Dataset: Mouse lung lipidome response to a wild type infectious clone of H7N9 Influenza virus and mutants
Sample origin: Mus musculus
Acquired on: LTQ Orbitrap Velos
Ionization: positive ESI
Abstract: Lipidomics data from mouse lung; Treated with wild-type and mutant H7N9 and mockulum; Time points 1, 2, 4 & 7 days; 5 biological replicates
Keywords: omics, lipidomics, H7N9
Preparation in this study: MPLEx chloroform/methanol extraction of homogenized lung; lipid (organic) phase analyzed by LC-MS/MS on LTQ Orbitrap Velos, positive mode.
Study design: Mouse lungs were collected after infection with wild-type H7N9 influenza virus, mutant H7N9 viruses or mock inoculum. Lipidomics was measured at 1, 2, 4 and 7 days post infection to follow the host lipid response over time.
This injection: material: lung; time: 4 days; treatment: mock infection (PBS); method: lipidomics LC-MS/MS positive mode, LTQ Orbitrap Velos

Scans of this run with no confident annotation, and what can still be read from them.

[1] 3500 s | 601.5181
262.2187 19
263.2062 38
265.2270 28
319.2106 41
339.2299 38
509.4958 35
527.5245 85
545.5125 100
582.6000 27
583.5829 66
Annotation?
Best ion formula, uncertain: C39H69O4+. A better scan would help confirm this. Some main peaks are unassigned, so the spectrum may be mixed.

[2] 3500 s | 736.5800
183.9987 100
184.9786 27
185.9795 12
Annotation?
Best ion formula, uncertain: C40H83NO8P+. A better scan would help confirm this.

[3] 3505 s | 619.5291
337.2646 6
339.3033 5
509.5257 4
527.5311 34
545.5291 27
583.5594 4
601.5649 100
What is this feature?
Losses from the precursor: C2H2O3 to 545.5291. Ion formula C39H71O5+; adduct and structure open. A better scan would help confirm this. Some main peaks are unassigned, so the spectrum may be mixed.

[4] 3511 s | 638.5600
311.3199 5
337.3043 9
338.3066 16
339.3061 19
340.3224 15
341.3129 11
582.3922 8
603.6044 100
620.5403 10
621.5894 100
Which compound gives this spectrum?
Likely inorganic or metal-containing ion. A better scan would help confirm this. Estimated probability 0.78.

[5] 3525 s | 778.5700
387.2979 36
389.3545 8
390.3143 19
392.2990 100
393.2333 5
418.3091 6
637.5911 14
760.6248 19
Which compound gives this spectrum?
Ion formula C45H81NO7P+; adduct and structure open.

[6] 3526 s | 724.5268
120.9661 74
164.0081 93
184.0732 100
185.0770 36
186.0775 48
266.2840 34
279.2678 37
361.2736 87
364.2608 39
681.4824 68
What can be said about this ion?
Best ion formula, uncertain: C41H75NO7P+. Estimated probability 0.86.

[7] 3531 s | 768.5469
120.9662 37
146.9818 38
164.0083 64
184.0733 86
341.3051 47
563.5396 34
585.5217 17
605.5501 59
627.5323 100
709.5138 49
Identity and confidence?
No formula scored well. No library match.

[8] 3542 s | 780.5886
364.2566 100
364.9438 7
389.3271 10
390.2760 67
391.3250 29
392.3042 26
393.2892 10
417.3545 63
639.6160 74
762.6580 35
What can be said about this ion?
Best ion formula, uncertain: C45H83NO7P+.

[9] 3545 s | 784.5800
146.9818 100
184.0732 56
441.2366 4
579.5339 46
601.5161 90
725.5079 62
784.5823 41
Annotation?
Losses from the precursor: C3H9N to 725.5079. Best ion formula, uncertain: C42H84NNaO8P+. Estimated probability 0.63.

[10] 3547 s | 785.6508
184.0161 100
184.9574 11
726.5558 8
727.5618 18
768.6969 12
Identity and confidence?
Probably SM 40:2;O2, C45H89N2O6P, as [M+H]+. A better scan would help confirm this. Estimated probability 0.78.

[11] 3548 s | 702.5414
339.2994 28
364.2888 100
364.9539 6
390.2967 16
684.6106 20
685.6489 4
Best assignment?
Ion formula C39H77NO7P+; adduct and structure open. Class: Glycerophospholipids. A better scan would help confirm this. Estimated probability 0.97.

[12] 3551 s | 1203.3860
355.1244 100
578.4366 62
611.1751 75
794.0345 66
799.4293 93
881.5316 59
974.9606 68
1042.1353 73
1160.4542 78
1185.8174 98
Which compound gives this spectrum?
Best ion formula, uncertain: C58H68NaO26+. Some main peaks are unassigned, so the spectrum may be mixed.

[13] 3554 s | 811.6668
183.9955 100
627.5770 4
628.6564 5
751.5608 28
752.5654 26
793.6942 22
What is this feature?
Probably SM 42:3;O2, C47H91N2O6P, as [M+H]+. Another ion of the same compound would help confirm this. Estimated probability 0.77.

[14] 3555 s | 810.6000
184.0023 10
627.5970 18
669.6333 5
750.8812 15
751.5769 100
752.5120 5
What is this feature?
Best ion formula, uncertain: C46H85NO8P+. Some main peaks are unassigned, so the spectrum may be mixed.

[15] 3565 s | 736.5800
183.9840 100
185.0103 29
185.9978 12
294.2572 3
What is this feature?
Best ion formula, uncertain: C40H83NO8P+. A better scan would help confirm this. Some main peaks are unassigned, so the spectrum may be mixed.

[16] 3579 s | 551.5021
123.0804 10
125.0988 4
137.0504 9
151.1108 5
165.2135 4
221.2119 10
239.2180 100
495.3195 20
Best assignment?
Ion formula C35H67O4+; adduct and structure open. A better scan would help confirm this.

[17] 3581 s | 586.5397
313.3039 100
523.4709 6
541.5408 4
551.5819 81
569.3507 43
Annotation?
Best ion formula, uncertain: C35H72NO5+. Some main peaks are unassigned, so the spectrum may be mixed.

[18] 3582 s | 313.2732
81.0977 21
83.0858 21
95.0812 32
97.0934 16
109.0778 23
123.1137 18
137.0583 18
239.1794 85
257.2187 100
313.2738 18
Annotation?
Ion formula C19H37O3+; adduct and structure open. A better scan would help confirm this. Some main peaks are unassigned, so the spectrum may be mixed.

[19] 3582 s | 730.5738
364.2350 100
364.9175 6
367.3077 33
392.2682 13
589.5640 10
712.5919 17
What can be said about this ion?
Best ion formula, uncertain: C41H81NO7P+. A better scan would help confirm this.

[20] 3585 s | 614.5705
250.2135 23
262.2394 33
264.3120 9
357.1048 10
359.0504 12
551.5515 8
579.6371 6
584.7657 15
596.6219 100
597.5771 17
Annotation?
Best ion formula, uncertain: C37H76NO5+. A better scan would help confirm this. Some main peaks are unassigned, so the spectrum may be mixed.

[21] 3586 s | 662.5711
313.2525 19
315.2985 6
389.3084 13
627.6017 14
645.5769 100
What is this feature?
Best ion formula, uncertain: C41H76NO5+. Some main peaks are unassigned, so the spectrum may be mixed.

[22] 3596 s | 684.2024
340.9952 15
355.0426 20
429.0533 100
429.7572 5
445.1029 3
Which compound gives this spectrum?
Likely siloxane background ion. A better scan would help confirm this. Estimated probability 0.93.

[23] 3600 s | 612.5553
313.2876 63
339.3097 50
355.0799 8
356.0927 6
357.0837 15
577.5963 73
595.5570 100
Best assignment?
Best ion formula, uncertain: C37H74NO5+. A better scan would help confirm this.

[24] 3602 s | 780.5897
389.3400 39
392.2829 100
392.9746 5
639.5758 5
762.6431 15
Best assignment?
Ion formula C45H83NO7P+; adduct and structure open. Class: Glycerophospholipids. A better scan would help confirm this. Estimated probability 0.98.

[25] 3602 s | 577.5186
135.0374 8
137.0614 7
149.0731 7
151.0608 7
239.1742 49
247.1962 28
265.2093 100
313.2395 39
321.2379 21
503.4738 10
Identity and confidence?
Ion formula C37H69O4+; adduct and structure open. A better scan would help confirm this.

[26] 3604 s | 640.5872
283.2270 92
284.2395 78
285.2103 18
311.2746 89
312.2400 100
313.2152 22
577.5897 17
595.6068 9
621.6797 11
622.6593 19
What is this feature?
Best ion formula, uncertain: C39H78NO5+.

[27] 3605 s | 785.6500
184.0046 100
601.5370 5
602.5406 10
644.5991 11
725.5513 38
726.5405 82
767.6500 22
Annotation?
Best ion formula, uncertain: C45H90N2O6P+. A better scan would help confirm this.

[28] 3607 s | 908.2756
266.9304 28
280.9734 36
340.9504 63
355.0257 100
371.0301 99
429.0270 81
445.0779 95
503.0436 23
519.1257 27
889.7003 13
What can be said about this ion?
Likely siloxane background ion. A better scan would help confirm this. Estimated probability 0.93.

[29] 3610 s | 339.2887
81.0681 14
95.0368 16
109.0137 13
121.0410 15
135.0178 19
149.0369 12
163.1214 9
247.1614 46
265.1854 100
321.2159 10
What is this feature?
Ion formula C21H39O3+; adduct and structure open. A better scan would help confirm this. Some main peaks are unassigned, so the spectrum may be mixed.

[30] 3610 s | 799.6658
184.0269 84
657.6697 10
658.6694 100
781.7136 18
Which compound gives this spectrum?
Ion formula C46H92N2O6P+; adduct and structure open. A better scan would help confirm this.

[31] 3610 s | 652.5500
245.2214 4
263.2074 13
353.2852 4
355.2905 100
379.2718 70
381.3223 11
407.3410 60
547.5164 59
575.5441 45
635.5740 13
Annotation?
Ion formula C39H74NO6+; adduct and structure open. A better scan would help confirm this.

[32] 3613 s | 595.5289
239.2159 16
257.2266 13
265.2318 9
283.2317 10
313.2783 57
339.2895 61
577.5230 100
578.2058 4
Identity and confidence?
Best ion formula, uncertain: C37H71O5+. Another ion of the same compound would help confirm this.

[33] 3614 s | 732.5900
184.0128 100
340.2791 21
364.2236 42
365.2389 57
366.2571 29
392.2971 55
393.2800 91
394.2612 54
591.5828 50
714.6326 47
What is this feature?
Best ion formula, uncertain: C41H83NO7P+. Class: Glycerophospholipids. Estimated probability 0.73.

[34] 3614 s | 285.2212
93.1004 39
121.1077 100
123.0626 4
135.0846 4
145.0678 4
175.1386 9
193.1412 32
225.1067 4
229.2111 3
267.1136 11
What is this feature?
Ion formula C20H29O+; adduct and structure open. A better scan would help confirm this. Some main peaks are unassigned, so the spectrum may be mixed.
